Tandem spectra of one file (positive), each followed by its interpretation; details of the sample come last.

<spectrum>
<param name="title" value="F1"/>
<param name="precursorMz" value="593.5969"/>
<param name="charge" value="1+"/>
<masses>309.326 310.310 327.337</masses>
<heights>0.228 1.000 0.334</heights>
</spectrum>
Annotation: Likely CCCCCCCCCCCCCCCCCC(=O)NCCNC(=O)CCCCCCCCCCCCCCCCC or a close isomer (C38H76N2O2, [M+H]+). Likely class: Fatty Acyls. Confidence 0.75. Eluted at 1441 s.
Structure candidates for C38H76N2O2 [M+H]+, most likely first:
- CCCCCCCCCCCCCCCCCC(=O)NCCNC(=O)CCCCCCCCCCCCCCCCC 0.75
- not listed 0.25
Assigned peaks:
- 309.326: C20H41N2+
- 310.310: C20H40NO+
- 327.337: C20H43N2O+

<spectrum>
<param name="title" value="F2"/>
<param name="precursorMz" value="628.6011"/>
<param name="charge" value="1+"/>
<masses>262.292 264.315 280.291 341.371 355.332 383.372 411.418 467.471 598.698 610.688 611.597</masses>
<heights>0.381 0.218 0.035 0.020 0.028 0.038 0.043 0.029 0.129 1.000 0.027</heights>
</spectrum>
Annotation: Composition C42H78NO2+; not identified further. This scan alone may not settle the call. Some main peaks are unassigned, so the spectrum may be mixed. Eluted at 1423 s.

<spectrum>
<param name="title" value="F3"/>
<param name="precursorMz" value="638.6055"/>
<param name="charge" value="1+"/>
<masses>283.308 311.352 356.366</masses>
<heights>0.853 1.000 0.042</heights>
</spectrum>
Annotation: Best ion formula, uncertain: C40H80NO4+. This scan alone may not settle the call. Eluted at 1431 s.

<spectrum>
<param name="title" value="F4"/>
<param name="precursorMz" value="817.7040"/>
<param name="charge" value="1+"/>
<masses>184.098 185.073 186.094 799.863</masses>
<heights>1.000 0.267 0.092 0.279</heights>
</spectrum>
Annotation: A weak lead: SM 42:1;O2, C47H95N2O6P, [M+H]+. The selected precursor is its M+2 isotope peak. Confidence 0.53. Eluted at 1456 s.

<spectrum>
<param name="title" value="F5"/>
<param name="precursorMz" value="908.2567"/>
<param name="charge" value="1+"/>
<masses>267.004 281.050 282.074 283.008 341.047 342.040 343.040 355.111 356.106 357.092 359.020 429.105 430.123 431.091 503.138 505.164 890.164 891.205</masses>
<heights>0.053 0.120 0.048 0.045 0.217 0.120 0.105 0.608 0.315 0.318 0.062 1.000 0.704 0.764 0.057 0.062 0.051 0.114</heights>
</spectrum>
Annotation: Reads as siloxane background ion. This scan alone may not settle the call. Confidence 0.93. Eluted at 1449 s.

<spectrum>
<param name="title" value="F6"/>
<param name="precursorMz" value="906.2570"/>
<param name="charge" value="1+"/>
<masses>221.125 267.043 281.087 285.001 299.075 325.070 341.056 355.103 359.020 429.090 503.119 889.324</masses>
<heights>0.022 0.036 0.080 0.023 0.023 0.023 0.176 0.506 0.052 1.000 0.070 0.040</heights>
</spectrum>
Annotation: Reads as siloxane background ion. This scan alone may not settle the call. Confidence 0.93. Eluted at 1449 s.

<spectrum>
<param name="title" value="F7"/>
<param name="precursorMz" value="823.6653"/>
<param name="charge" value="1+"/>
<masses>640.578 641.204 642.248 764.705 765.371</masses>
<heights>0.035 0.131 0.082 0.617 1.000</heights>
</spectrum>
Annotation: Composition C46H93N2NaO6P+; not identified further. This scan alone may not settle the call. Some main peaks are unassigned, so the spectrum may be mixed. Eluted at 1426 s.

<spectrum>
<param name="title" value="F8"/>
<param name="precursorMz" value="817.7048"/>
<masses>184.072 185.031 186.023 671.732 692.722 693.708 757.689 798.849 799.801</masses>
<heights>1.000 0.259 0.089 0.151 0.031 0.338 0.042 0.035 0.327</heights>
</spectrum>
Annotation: A weak lead: SM 42:1;O2, C47H95N2O6P, [M+H]+. The selected precursor is its M+2 isotope peak. Confidence 0.58. Eluted at 1447 s.

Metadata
Instrument: LTQ Velos ETD
Run type: pooled QC
Method: LC-MS/MS lipidomics positive mode
Data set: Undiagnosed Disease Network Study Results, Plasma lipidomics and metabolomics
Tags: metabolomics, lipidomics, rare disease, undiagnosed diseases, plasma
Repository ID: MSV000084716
